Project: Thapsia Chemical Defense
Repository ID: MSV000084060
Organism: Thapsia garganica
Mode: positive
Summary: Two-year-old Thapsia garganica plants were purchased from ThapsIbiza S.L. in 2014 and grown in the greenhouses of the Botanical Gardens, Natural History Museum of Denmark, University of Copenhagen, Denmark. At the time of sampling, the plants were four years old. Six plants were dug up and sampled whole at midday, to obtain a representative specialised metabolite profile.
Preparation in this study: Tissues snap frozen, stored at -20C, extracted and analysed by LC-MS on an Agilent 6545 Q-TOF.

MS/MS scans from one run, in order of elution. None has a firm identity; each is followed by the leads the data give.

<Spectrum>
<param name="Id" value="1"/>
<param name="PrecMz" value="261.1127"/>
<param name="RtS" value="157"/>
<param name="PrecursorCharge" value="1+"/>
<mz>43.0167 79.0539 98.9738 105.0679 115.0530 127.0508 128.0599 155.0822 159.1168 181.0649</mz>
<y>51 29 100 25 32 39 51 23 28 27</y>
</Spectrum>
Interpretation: Ion formula probably C15H17O4+. Possibly formed in the source. Some main peaks are unassigned, so the spectrum may be mixed.

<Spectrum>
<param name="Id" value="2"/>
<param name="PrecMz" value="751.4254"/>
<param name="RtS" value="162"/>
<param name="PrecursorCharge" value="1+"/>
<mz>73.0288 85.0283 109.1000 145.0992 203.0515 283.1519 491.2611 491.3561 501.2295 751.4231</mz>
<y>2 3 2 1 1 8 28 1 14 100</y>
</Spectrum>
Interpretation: By mass alone: 85.0283 C4H5O2+, 73.0288 C3H5O2+. Formula: undetermined. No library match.

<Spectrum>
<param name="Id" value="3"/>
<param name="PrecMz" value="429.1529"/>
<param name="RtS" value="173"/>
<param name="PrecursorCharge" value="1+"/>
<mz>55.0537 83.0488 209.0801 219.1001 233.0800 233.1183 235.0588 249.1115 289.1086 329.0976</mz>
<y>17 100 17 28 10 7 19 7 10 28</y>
<ion>"C4H7+" "C5H7O+" "C11H13O4+" "" "C13H13O4+" "C14H17O3+" "" "C14H17O4+" "" "C16H18NaO6+"</ion>
</Spectrum>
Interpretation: Ion C21H26NaO8+, likely [M+Na]+ of C21H26O8; structure open. Estimated probability 0.79.

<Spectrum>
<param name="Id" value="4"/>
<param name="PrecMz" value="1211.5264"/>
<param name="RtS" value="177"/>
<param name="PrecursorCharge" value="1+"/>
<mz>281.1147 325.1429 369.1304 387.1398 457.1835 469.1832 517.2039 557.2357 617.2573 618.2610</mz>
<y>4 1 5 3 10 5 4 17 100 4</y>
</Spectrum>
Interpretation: Ion formula probably C60H84NaO24+. Some main peaks are unassigned, so the spectrum may be mixed.

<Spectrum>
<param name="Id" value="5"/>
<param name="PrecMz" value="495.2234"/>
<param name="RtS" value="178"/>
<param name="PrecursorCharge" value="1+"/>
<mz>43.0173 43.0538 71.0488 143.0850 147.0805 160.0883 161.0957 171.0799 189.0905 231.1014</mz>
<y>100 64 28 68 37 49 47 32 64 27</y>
<ion>"C2H3O+" "C3H7+" "C4H7O+" "C11H11+" "C10H11O+" "C11H12O+•" "C11H13O+" "C12H11O+" "C12H13O2+" "C14H15O3+"</ion>
</Spectrum>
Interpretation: Ion formula probably C25H35O10+. Estimated probability 0.68.

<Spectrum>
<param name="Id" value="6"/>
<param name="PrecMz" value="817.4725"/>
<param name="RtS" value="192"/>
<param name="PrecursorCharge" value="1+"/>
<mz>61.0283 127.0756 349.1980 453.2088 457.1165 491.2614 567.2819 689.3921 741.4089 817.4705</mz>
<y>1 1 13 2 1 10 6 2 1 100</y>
<ion>"C2H5O2+" "C7H11O2+" "" "" "" "" "C29H43O11+" "C38H57O11+" "" "C43H70NaO13+ precursor"</ion>
</Spectrum>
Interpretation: Ion formula probably C43H70NaO13+. This scan alone may not settle the call. Estimated probability 0.81.
Possible structures for C43H70O13 [M+Na]+ (probability): CCOC1(C(=O)C(C)C)CC(C)C2C(CC3(C)C4CC(O)C5C(C)(C)C(OC6OCC(O)C(O)C6OC6OC(C)C(O)C(O)C6O)CCC56CC46CCC23C)O1, p=10%; COC(=O)C1OC(OC2C(OC3CCC4(C)C(CCC5(C)C4CC=C4C6CC(C)(CO)CCC6(C)CCC45C)C3(C)C)OC(CO)C(O)C2O)C(O)C(O)C1O, p=6%; none of these, p=84%

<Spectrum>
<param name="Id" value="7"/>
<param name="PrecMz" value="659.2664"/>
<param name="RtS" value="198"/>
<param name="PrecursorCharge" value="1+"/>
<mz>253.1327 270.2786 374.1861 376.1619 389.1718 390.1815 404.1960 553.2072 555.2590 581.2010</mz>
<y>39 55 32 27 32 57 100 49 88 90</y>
<ion>"C16H17N2O+" "" "C23H24N3O2+" "" "" "" "C24H26N3O3+" "C31H29N4O6+" "" "C32H29N4O7+"</ion>
</Spectrum>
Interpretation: Ion C35H39N4O9+, likely [M+H]+ of C35H38N4O9; structure open. This scan alone may not settle the call. Estimated probability 0.77.

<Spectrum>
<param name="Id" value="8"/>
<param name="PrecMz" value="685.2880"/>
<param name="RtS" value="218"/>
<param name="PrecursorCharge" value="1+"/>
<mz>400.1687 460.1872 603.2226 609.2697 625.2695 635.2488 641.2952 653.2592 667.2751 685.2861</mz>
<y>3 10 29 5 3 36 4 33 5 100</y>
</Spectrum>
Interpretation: Precursor loses H2O to 667.2751, CH4O to 653.2592, CO2 to 641.2952. Formula: undetermined. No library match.

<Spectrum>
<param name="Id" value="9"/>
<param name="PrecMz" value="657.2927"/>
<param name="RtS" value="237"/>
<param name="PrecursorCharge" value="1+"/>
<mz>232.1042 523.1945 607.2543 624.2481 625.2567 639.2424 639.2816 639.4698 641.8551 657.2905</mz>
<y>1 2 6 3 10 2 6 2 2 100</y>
<ion>"" "C30H27N4O5+" "C35H35N4O6+" "C36H36N2O8+•" "" "" "C36H39N4O7+" "" "" "C36H41N4O8+ precursor"</ion>
</Spectrum>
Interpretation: Ion formula probably C36H41N4O8+. Likely class: Tetrapyrroles and derivatives. Estimated probability 0.56.
Possible structures for C36H40N4O8 [M+H]+ (probability): C=CC1=C(C)C(=Cc2[nH]c(C3c4[nH]c(Cc5[nH]c(C=O)c(C)c5CCO)c(C)c4C(=O)C3C(=O)OC)c(CCC(=O)OC)c2C)NC1=O, p=8%; C=CC1=C(C)C(=CC2=NC(=C3c4[nH]c(Cc5[nH]c(C=O)c(C)c5CCO)c(C)c4C(=O)C3C(=O)OC)C(CCC(=O)OC)C2C)NC1=O (in silico), p=5%; CCc1c(C)c2cc3[nH]c(cc4nc(c(CC(=O)OC)c5nc(cc1[nH]2)C(C)=C5C(=O)OC)C(CCC(=O)OC)C4C)c(C)c3C(=O)O, p=5%; none of these, p=82%

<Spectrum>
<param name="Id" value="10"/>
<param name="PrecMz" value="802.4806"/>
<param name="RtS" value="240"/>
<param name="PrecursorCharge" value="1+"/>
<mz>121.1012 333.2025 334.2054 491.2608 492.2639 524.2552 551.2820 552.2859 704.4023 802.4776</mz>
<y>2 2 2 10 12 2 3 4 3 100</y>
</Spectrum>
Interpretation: By mass alone: 121.1012 C9H13+. Formula: undetermined. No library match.

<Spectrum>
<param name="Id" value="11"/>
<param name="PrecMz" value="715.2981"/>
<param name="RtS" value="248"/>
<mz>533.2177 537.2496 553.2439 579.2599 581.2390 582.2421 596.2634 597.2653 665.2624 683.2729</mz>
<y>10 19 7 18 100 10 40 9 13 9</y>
<ion>"" "" "C32H33N4O5+" "" "" "" "" "" "C37H37N4O8+" "C37H39N4O9+"</ion>
</Spectrum>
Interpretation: Ion C38H43N4O10+, likely [M+H]+ of C38H42N4O10; structure open. Likely class: Tetrapyrroles and derivatives. Estimated probability 0.74.
Possible structures for C38H42N4O10 [M+H]+ (probability): COC(=O)CCc1c(C)c2cc3nc(cc4nc(cc5[nH]c(cc1[nH]2)c(CCC(=O)OC)c5C)C(C)(CC(=O)OC)C4=O)C(C)(CC(=O)OC)C3=O, p=15%; COC(=O)CCc1c(CC(=O)OC)c2cc3nc(cc4nc(cc5[nH]c(cc1[nH]2)c(CCC(=O)OC)c5CC(=O)OC)C(C)(C)C4=O)C(C)(C)C3=O, p=5%; COC(=O)CCc1c(CC(=O)OC)c2cc3nc(cc4nc(cc5[nH]c(cc1[nH]2)c(CCC(=O)OC)c5CC(=O)OC)C(C)(C)C4=O)C(=O)C3(C)C, p=5%; none of these, p=75%

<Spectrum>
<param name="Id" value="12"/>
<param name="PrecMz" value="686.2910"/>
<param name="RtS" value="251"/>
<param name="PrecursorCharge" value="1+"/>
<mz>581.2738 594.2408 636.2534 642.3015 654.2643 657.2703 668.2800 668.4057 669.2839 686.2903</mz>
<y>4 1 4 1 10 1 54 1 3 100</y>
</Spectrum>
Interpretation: Ion C37H41N4O9+, likely [M+H]+ of C37H40N4O9; structure open. What was isolated is the M+1 isotope of that ion. Estimated probability 0.71.

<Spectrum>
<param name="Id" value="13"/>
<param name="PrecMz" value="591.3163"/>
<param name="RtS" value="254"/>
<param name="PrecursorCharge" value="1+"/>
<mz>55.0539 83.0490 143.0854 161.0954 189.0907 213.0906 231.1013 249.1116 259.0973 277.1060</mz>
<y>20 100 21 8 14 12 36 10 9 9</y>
<ion>"C4H7+" "C5H7O+" "C11H11+" "C11H13O+" "C12H13O2+" "C14H13O2+" "C14H15O3+" "C14H17O4+" "C15H15O4+" "C15H17O5+"</ion>
</Spectrum>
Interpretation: Ion formula probably C32H47O10+. Estimated probability 0.77.

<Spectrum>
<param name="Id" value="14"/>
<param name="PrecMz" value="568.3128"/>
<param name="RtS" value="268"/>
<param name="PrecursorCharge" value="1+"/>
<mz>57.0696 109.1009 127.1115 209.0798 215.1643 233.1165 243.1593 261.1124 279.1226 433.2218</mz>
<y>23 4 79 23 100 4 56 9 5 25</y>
<ion>"C4H9+" "" "C8H15O+" "C11H13O4+" "C12H23O3+" "" "C13H23O4+" "C15H17O4+" "C15H19O5+" "C24H33O7+"</ion>
</Spectrum>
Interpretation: Ion C29H46NO10+, likely [M+NH4]+ of C29H42O10; structure open. Estimated probability 0.78.
Possible structures for C29H42O10 [M+NH4]+ (probability): Neohelmanthicin B, CC=C(C)C(=O)OC(c1cc(OC)c2c(c1)OCO2)C(C)OC(=O)C(C)(O)C(C)OC(=O)CCCCCCC, p=43%; none of these, p=57%

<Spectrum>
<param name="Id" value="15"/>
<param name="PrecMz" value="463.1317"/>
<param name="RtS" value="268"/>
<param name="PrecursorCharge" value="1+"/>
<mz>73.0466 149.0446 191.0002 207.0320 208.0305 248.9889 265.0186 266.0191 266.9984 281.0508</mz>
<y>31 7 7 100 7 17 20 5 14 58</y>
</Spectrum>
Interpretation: Likely siloxane background ion. Estimated probability 0.95.

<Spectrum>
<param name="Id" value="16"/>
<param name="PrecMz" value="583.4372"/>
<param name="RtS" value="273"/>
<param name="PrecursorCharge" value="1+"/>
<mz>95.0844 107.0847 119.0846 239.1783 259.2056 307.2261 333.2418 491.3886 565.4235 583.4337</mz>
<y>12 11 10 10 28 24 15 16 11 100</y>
<ion>"C7H11+" "C8H11+" "C9H11+" "C18H23+" "C18H27O+" "C19H31O3+" "C21H33O3+" "C34H51O2+" "C37H57O4+" "C37H59O5+ precursor"</ion>
</Spectrum>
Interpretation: Ion formula probably C37H59O5+. Estimated probability 0.59.

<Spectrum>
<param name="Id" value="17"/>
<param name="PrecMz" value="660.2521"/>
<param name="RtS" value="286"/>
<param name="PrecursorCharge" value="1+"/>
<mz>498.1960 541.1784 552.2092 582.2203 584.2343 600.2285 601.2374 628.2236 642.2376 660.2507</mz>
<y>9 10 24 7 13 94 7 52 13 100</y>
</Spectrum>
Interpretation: Precursor loses H2O to 642.2376, CH4O to 628.2236, C2H4O2 to 600.2285. Formula: undetermined. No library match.

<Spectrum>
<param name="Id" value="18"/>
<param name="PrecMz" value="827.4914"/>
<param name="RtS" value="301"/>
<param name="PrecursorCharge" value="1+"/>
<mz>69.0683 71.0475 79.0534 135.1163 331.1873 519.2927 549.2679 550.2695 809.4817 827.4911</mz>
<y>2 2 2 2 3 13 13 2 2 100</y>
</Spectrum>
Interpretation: Precursor loses H2O to 809.4817. By mass alone: 135.1163 C10H15+. Formula: undetermined. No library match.

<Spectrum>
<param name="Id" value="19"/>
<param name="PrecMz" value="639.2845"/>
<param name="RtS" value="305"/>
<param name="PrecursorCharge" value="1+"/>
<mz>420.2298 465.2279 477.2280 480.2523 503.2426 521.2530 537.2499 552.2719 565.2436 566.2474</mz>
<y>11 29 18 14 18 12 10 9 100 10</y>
<ion>"" "" "C30H29N4O2+" "C32H34NO3+" "" "" "C32H33N4O4+" "" "C33H33N4O5+" ""</ion>
</Spectrum>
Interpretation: Ion formula probably C36H39N4O7+. Estimated probability 0.61.

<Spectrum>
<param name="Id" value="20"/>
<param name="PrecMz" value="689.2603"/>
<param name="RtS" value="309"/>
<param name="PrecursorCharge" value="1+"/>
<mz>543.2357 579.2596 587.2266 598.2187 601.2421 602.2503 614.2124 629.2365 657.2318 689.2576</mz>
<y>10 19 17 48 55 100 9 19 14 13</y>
<ion>"" "" "" "" "" "" "C36H33NNaO7+" "C35H34N4NaO6+" "C36H34N4NaO7+" "C37H38N4NaO8+ precursor"</ion>
</Spectrum>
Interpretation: Ion C37H38N4NaO8+, likely [M+Na]+ of C37H38N4O8; structure open. Another ion of the same compound would help confirm this. Estimated probability 0.89.

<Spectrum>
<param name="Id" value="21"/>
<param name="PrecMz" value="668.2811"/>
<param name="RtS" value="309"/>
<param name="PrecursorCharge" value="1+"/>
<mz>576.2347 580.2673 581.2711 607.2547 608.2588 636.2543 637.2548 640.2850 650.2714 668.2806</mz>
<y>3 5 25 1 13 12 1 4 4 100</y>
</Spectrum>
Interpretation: Ion formula probably C37H39N4O8+. What was isolated is the M+1 isotope of that ion.

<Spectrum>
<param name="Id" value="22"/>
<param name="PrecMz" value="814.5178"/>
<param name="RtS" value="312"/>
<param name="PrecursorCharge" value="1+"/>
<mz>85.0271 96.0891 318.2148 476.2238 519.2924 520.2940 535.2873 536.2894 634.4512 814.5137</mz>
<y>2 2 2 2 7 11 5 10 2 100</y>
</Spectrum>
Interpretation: Precursor loses C6H12O6 to 634.4512. Formula: undetermined. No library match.

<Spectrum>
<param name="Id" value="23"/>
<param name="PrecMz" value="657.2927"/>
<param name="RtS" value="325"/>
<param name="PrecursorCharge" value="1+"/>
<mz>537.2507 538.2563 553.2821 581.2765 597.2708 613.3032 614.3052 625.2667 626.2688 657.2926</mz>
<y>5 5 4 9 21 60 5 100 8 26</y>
<ion>"" "" "" "C34H37N4O5+" "C34H37N4O6+" "C35H41N4O6+" "" "C35H37N4O7+" "" "C36H41N4O8+ precursor"</ion>
</Spectrum>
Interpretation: Ion formula probably C36H41N4O8+. This scan alone may not settle the call. Estimated probability 0.70.

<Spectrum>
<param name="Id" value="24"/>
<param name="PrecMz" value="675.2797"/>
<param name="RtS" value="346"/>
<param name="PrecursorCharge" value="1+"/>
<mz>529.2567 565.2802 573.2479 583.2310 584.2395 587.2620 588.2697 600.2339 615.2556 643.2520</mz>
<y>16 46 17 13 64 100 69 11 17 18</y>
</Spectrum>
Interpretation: Precursor loses CH4O to 643.2520, C2H4O2 to 615.2556. Candidate ion formulas, none certain: C38H43O11+ (97% of fragment height). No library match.

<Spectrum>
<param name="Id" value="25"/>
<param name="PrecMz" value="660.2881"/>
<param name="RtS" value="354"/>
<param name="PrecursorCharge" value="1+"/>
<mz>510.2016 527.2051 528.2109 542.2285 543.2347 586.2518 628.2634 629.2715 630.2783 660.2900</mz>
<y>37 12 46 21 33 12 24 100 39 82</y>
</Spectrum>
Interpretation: Precursor loses CH2O to 630.2783, CH4O to 628.2634. Formula: undetermined. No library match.

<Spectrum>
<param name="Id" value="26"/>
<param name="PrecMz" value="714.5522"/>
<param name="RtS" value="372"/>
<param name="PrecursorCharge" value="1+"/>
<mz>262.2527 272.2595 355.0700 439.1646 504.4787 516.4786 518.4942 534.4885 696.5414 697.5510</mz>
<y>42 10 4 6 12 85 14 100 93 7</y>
<ion>"C18H32N+" "C16H34NO2+" "" "" "C33H62NO2+" "C34H62NO2+" "C34H64NO2+" "C34H64NO3+" "C40H74NO8+" ""</ion>
</Spectrum>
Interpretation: A weak lead: HexCer 34:2;O3, C40H75NO9, [M+H]+. Estimated probability 0.58.

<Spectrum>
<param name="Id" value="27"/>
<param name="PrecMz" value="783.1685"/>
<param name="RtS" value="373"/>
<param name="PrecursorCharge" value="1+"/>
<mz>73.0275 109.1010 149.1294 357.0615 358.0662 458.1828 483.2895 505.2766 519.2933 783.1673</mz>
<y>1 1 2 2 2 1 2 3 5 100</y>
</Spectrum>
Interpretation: By mass alone: 109.1010 C8H13+, 73.0275 C3H5O2+. Formula: undetermined. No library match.

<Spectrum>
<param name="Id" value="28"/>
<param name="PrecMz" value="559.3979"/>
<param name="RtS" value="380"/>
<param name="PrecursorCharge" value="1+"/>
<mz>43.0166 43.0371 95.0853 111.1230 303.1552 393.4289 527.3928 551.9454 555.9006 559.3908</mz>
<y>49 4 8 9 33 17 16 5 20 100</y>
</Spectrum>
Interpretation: By mass alone: 95.0853 C7H11+, 43.0166 C2H3O+. Formula: undetermined. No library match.

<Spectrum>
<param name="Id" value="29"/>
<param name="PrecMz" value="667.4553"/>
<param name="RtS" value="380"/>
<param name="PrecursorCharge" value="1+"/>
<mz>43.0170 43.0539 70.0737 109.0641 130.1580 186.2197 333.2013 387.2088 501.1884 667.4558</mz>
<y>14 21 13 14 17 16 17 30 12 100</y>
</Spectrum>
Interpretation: By mass alone: 130.1580 C8H20N+, 43.0539 C3H7+, 43.0170 C2H3O+. Formula: undetermined. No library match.

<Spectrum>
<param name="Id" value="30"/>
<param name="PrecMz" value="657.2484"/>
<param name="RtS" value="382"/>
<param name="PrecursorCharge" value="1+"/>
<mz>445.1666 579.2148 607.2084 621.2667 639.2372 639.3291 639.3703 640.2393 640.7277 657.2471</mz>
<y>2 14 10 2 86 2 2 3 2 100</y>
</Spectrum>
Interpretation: Precursor loses H2O to 639.2372. Candidate ion formulas, none certain: C41H37O8+ (67% of fragment height). The first would be C41H36O8 as [M+H]+. Assuming C41H37O8+: fragments: 639.2372 C41H35O7+, 607.2084 C40H31O6+, 579.2148 C39H31O5+. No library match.
